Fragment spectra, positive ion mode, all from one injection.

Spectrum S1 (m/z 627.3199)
(86.096 5) = C5H12N+|(105.000 5)|(108.081 8) = C7H10N+|(126.091 23) = C7H12NO+|(140.068 6)|(150.091 100) = C9H12NO+|(166.069 9) = C9H12NS+|(168.048 26) = C8H10NOS+|(168.102 26) = C9H14NO2+|(210.058 37) = C10H12NO2S+|(228.134 5) = C10H18N3O3+|(233.165 10) = C14H21N2O+|(275.175 98) = C16H23N2O2+|(276.179 6)|(293.185 68) = C16H25N2O3+|(335.143 12)|(337.366 6)|(473.967 7)
Annotation: C33H47N4O6S+; most likely C33H46N4O6S as [M+H]+. No structure assigned. Estimated probability 0.80. Observed at 279 s.

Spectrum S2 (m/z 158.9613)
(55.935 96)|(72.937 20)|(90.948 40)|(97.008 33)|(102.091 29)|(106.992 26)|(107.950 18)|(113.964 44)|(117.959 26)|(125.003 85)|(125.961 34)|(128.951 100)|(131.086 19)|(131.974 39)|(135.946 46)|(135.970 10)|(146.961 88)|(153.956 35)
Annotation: Likely inorganic or metal-containing ion. Estimated probability 0.80. Observed at 281 s.

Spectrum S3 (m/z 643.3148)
(126.091 26) = C7H12NO+|(150.091 60) = C9H12NO+|(164.053 13) = C9H10NS+|(164.069 11) = C7H8N4O+•|(166.068 7) = C9H12NS+|(168.048 8) = C8H10NOS+|(180.102 23) = C10H14NO2+|(182.064 7) = C9H12NOS+|(210.058 19) = C10H12NO2S+|(275.175 57) = C16H23N2O2+|(303.169 9)|(307.149 7)|(335.140 22) = C20H19N2O3+|(375.138 50) = C19H23N2O4S+|(440.201 8) = C24H30N3O3S+|(500.222 100) = C26H34N3O5S+ (C7H13NO2 lost)|(501.224 15)|(643.316 24) = C33H47N4O7S+ precursor
Annotation: C33H47N4O7S+; most likely C33H46N4O7S as [M+H]+. No structure assigned. Estimated probability 0.76. Observed at 270 s.

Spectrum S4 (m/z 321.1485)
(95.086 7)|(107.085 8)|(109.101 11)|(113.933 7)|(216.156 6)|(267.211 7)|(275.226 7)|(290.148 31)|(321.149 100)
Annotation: By mass alone: 109.101 C8H13+, 107.085 C8H11+, 95.086 C7H11+. No confident formula. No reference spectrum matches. Observed at 280 s.

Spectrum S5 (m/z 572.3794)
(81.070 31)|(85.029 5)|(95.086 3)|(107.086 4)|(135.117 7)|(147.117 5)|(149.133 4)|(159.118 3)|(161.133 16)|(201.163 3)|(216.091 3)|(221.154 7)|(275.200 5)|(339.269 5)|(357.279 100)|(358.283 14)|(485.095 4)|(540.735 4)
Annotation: The ion is C30H54NO9+. Some main peaks are unassigned, so the spectrum may be mixed. Observed at 280 s.

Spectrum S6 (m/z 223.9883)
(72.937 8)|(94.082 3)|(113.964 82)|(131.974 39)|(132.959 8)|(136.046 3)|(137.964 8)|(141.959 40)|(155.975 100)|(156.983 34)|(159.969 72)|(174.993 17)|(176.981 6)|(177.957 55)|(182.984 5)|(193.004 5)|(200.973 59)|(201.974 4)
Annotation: Likely inorganic or metal-containing ion. Estimated probability 0.80. Observed at 280 s.

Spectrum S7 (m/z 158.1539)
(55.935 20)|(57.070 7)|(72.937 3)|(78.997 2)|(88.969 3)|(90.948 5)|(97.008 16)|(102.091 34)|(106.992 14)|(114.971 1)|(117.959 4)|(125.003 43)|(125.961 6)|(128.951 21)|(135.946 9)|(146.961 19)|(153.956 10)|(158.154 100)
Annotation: C9H20NO+; most likely C9H19NO as [M+H]+. No structure assigned. Observed at 274 s.

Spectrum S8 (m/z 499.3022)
(59.050 8) = C3H7O+|(75.027 3)|(95.086 3) = C7H11+|(107.086 3) = C8H11+|(109.101 3) = C8H13+|(121.101 3) = C9H13+|(123.117 3) = C9H15+|(147.117 4) = C11H15+|(159.983 2)|(409.277 3)|(411.292 8)|(427.286 12)|(428.289 7) = C25H41NaO4+•|(429.302 11)|(445.296 11) = C27H41O5+ (CH3NaO lost)|(446.300 3)|(453.259 4)|(499.306 100) = C28H44NaO6+ precursor
Annotation: Tentative composition C28H44NaO6+. Another ion of the same compound would help confirm this. Estimated probability 0.75. Observed at 269 s.

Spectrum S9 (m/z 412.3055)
(81.070 11) = C6H9+|(95.086 7) = C7H11+|(105.070 9) = C8H9+|(107.086 9) = C8H11+|(145.101 8) = C11H13+|(147.117 10) = C11H15+|(157.101 9) = C12H13+|(159.117 10) = C12H15+|(161.133 8) = C12H17+|(171.116 8) = C13H15+|(185.133 8) = C14H17+|(213.164 11) = C16H21+ (C7H21NO5 lost)|(323.236 12) = C23H31O+ (H11NO4 lost)|(341.247 100) = C23H33O2+ (H9NO3 lost)|(342.251 9)|(354.135 8)|(359.259 36) = C23H35O3+ (2 H2O + NH3 lost)|(395.295 9)
Annotation: [M+NH4]+ of C23H38O5; best candidate, uncertain: Norcholic acid, CC(CC(=O)O)C1CCC2C3C(O)CC4CC(O)CCC4(C)C3CC(O)C12C. Class: Steroids and steroid derivatives. Estimated probability 0.52. Observed at 275 s.
Ranked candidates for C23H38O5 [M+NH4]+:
Norcholic acid, CC(CC(=O)O)C1CCC2C3C(O)CC4CC(O)CCC4(C)C3CC(O)C12C (52%)
CC(CCC(=O)O)C1CCC2C1C(O)CC1C2C(O)CC2CC(O)CCC21C (8%)
CC(CCC(=O)O)C1CCC2C3C(O)CC4CC(O)CCC4C3CC(O)C12C (5%)
Noravicholic acid, CC(CC(=O)O)C1C(O)CC2C3C(O)CC4CC(O)CCC4(C)C3CCC21C (4%)
CC(CCC(=O)O)C1C(O)CC2C1CCC1C2C(O)CC2CC(O)CCC21C (4%)
not listed (27%)

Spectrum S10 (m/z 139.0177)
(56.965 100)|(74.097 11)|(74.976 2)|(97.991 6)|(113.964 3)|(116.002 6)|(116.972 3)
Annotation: Likely inorganic or metal-containing ion. Estimated probability 0.80. Observed at 269 s.

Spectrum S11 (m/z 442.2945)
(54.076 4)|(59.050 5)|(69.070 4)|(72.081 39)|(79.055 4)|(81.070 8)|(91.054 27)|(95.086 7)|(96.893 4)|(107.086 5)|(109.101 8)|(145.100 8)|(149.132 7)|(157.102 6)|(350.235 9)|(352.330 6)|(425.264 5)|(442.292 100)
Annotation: By mass alone: 109.101 C8H13+, 107.086 C8H11+, 95.086 C7H11+, 91.054 C7H7+, 81.070 C6H9+, 79.055 C6H7+, 72.081 C4H10N+, 69.070 C5H9+, 59.050 C3H7O+. No confident formula. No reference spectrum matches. Observed at 278 s.

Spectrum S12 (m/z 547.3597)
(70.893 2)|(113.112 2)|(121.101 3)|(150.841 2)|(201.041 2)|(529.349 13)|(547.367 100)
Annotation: Precursor loses H2O to 529.349. By mass alone: 121.101 C9H13+. Ranked ion formulas (unconfirmed): C28H55N2O4S2+, score 0.09. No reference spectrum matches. Observed at 279 s.

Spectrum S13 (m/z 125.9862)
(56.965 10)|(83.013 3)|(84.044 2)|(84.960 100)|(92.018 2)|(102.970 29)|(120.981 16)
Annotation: Reads as calcium adduct ion (CaC3H4NO2+). Estimated probability 0.65. Observed at 281 s.

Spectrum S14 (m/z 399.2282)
(81.070 8) = C6H9+|(83.086 10) = C6H11+|(95.086 9) = C7H11+|(107.049 29) = C7H7O+|(108.081 14) = C7H10N+|(109.101 7) = C8H13+|(119.086 6) = C9H11+|(126.091 9) = C7H12NO+|(150.092 15) = C9H12NO+|(159.117 4)|(168.102 100) = C9H14NO2+|(214.122 13) = C14H16NO+ (C9H15NO3 lost)|(256.133 4)|(274.143 57) = C16H20NO3+ (C7H11NO lost)|(275.174 22) = C16H23N2O2+ (C7H8O2 lost)|(293.185 40) = C16H25N2O3+ (C7H6O lost)|(339.207 4)|(381.318 11)
Annotation: C23H31N2O4+; most likely C23H30N2O4 as [M+H]+. No structure assigned. Estimated probability 0.81. Observed at 276 s.

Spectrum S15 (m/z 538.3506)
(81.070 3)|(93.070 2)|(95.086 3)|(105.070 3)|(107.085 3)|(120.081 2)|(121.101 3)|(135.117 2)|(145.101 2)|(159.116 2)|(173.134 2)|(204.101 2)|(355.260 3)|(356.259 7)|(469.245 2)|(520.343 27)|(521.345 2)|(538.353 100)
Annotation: By mass alone: 159.116 C12H15+, 145.101 C11H13+, 135.117 C10H15+, 121.101 C9H13+, 120.081 C8H10N+, 107.085 C8H11+, 105.070 C8H9+, 95.086 C7H11+, 93.070 C7H9+, 81.070 C6H9+. No confident formula. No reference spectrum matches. Observed at 283 s.

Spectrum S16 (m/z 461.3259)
(69.070 41) = C5H9+|(81.070 44) = C6H9+|(93.070 31) = C7H9+|(95.086 44) = C7H11+|(107.086 30) = C8H11+|(109.101 41) = C8H13+|(119.085 24) = C9H11+|(145.101 21) = C11H13+|(147.117 20) = C11H15+|(173.097 24) = C12H13O+|(251.180 31) = C19H23+|(269.190 22) = C19H25O+ (C9H20O4 lost)|(291.159 25) = C17H23O4+ (C11H22O lost)|(315.195 22) = C20H27O3+ (C8H18O2 lost)|(407.294 22) = C28H39O2+ (3 H2O lost)|(425.312 52)|(443.320 100)|(461.325 54) = C28H45O5+ precursor
Annotation: Tentative composition C28H45O5+. Estimated probability 0.83. Observed at 275 s.

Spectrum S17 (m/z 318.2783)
(58.066 12) = C3H8N+|(67.055 5) = C5H7+|(81.070 7) = C6H9+|(91.054 36) = C7H7+|(95.086 5) = C7H11+|(105.070 5) = C8H9+|(107.086 7) = C8H11+|(121.101 7) = C9H13+ (C12H23NO lost)|(133.101 5) = C10H13+ (C11H23NO lost)|(147.117 6) = C11H15+ (C10H21NO lost)|(149.097 5) = C10H13O+ (C11H23N lost)|(159.117 6) = C12H15+ (C9H21NO lost)|(171.117 5) = C13H15+ (C8H21NO lost)|(173.133 5) = C13H17+ (C8H19NO lost)|(197.132 5)|(226.217 25) = C14H28NO+ (C7H8 lost)|(301.214 6)|(318.279 100) = C21H36NO+ precursor
Annotation: C21H36NO+; most likely C21H36NO as [M]+. No structure assigned. Class: Benzene and substituted derivatives. Estimated probability 0.86. Observed at 273 s.
Ranked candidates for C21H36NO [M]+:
CC(=O)CCCCCCCCCC[N+](C)(C)Cc1ccccc1 (in silico) (17%)
not listed (83%)

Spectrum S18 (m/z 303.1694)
(124.076 5) = C7H10NO+ (C10H13NO2 lost)|(148.076 6) = C9H10NO+ (C8H13NO2 lost)|(166.086 16) = C9H12NO2+ (C8H11NO lost)|(180.102 3)|(215.118 2)|(226.122 3)|(228.125 2)|(230.141 5)|(231.149 2)|(243.149 88) = C15H19N2O+ (C2H4O2 lost)|(244.153 7)|(267.149 3)|(285.159 3)|(287.140 3)|(288.145 2)|(303.169 100) = C17H23N2O3+ precursor
Annotation: Tentatively CCC1=C(C)C(=O)NC1=Cc1[nH]c(C)c(CCC(=O)O)c1C or a related isomer (C17H22N2O3, [M+H]+). Class: Tetrapyrroles and derivatives. Estimated probability 0.52. Observed at 274 s.
Ranked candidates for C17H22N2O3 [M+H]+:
CCC1=C(C)C(=O)NC1=Cc1[nH]c(C)c(CCC(=O)O)c1C (29%)
CCC1=C(CC)C(=Cc2[nH]cc(CCC(=O)O)c2C)NC1=O (5%)
CCC1=C(C)C(=O)NC1=Cc1cc(C)c(CCCC(=O)O)[nH]1 (4%)
not listed (62%)

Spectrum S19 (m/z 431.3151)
(81.070 56) = C6H9+|(93.070 28) = C7H9+|(95.086 67) = C7H11+|(107.085 55) = C8H11+|(109.101 43) = C8H13+|(119.086 35) = C9H11+|(121.101 44) = C9H13+|(133.101 17) = C10H13+|(145.101 28) = C11H13+|(147.117 46) = C11H15+|(157.102 13) = C12H13+|(159.117 43) = C12H15+|(161.132 35) = C12H17+|(173.132 29) = C13H17+|(185.132 26) = C14H17+|(187.148 31) = C14H19+|(395.294 35) = C27H39O2+ (2 H2O lost)|(413.310 100)
Annotation: The ion is C27H43O4+. Class: Steroids and steroid derivatives. Estimated probability 1.00. Observed at 268 s.

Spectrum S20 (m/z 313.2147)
(81.070 31) = C6H9+|(95.086 34) = C7H11+|(113.964 17)|(119.086 68) = C9H11+ (C12H18O2 lost)|(133.101 62) = C10H13+ (C11H16O2 lost)|(142.159 27)|(143.085 17) = C11H11+ (C10H18O2 lost)|(145.101 37) = C11H13+ (C10H16O2 lost)|(157.101 55) = C12H13+ (C9H16O2 lost)|(159.117 36) = C12H15+ (C9H14O2 lost)|(171.117 72) = C13H15+ (C8H14O2 lost)|(173.133 33) = C13H17+ (C8H12O2 lost)|(185.132 32) = C14H17+ (C7H12O2 lost)|(199.148 19) = C15H19+ (C6H10O2 lost)|(205.095 23)|(214.099 31) = C14H14O2+•|(223.106 27)|(313.216 100) = C21H29O2+ precursor
Annotation: Tentative composition C21H29O2+. Estimated probability 0.81. Observed at 273 s.

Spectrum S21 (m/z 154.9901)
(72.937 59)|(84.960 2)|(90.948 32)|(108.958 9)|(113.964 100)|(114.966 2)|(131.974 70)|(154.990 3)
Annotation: Likely inorganic or metal-containing ion. Estimated probability 0.80. Observed at 268 s.

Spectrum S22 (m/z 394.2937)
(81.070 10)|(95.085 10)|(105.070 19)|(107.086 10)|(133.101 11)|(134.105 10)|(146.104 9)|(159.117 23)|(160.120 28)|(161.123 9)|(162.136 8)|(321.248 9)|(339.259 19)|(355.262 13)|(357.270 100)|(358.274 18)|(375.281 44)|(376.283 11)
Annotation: By mass alone: 159.117 C12H15+, 133.101 C10H13+, 107.086 C8H11+, 105.070 C8H9+, 95.085 C7H11+, 81.070 C6H9+. No confident formula. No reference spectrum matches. Observed at 283 s.

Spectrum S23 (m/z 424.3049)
(81.070 8) = C6H9+|(95.086 20) = C7H11+|(107.085 6) = C8H11+|(133.101 6) = C10H13+|(145.101 7) = C11H13+|(147.117 7) = C11H15+|(157.101 14) = C12H13+|(159.117 11) = C12H15+|(175.111 7) = C12H15O+|(197.132 6) = C15H17+|(211.149 7) = C16H19+|(317.226 9)|(335.236 29) = C24H31O+ (H11NO4 lost)|(353.248 100) = C24H33O2+ (H9NO3 lost)|(354.251 12)|(371.258 99) = C24H35O3+ (2 H2O + NH3 lost)|(372.261 12)|(389.269 20) = C24H37O4+ (H2O + NH3 lost)
Annotation: [M+NH4]+ of C24H38O5; probably CC(CCC(=O)O)C1CCC2C3C(=O)C(O)C4CC(O)CCC4(C)C3CCC12C or a near isomer. Class: Steroids and steroid derivatives. Estimated probability 0.74. Observed at 271 s.
Ranked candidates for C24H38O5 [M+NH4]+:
CC(CCC(=O)O)C1CCC2C3C(=O)C(O)C4CC(O)CCC4(C)C3CCC12C (14%)
not listed (86%)

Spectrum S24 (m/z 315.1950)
(69.070 4)|(81.070 7) = C6H9+|(95.086 8) = C7H11+|(109.101 4)|(128.143 100)|(129.147 12)|(147.081 7) = C10H11O+ (C10H16O2 lost)|(147.117 7) = C11H15+ (C9H12O3 lost)|(149.060 15) = C9H9O2+ (C11H18O lost)|(173.133 7) = C13H17+ (C7H10O3 lost)|(186.149 6)|(197.133 4)|(209.133 52) = C16H17+ (C4H10O3 lost)|(251.179 56) = C19H23+ (CH2O2 + H2O lost)|(252.182 7)|(269.191 13) = C19H25O+ (CH2O2 lost)|(297.184 22) = C20H25O2+ (H2O lost)|(315.197 15) = C20H27O3+ precursor
Annotation: The ion is C20H27O3+. Estimated probability 0.99. Observed at 268 s.
Ranked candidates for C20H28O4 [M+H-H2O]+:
CC(C)(O)c1ccc2c(c1)C(O)CC1C(C)(C(=O)O)CCCC21C (21%)
CC(C)c1ccc2c(c1)C(OO)CC1C(C)(C(=O)O)CCCC21C (8%)
C=C1C(=O)C23CCC4C(C)(C(=O)O)CCCC4(C)C2CCC1(O)C3 (3%)
not listed (68%)

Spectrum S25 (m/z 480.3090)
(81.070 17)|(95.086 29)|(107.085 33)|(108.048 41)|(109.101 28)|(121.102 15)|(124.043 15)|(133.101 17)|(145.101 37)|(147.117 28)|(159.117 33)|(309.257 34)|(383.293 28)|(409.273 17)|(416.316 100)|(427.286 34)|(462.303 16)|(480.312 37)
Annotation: By mass alone: 159.117 C12H15+, 147.117 C11H15+, 145.101 C11H13+, 133.101 C10H13+, 121.102 C9H13+, 109.101 C8H13+, 107.085 C8H11+, 95.086 C7H11+, 81.070 C6H9+. No confident formula. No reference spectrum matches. Observed at 281 s.

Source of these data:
Source: Rattus norvegicus
MS platform: maXis
Study design: Fecal metabolomics of male F344 rats fed a control diet or a prebiotic Test diet, sampled at postnatal days 70 and 91. Some rats were exposed to inescapable tail shock stress before the second sampling. The study asks whether diet and stress change the fecal metabolome.
This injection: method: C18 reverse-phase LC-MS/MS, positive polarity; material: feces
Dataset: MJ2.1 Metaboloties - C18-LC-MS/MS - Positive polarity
Tags: MJ2.1 metabolites
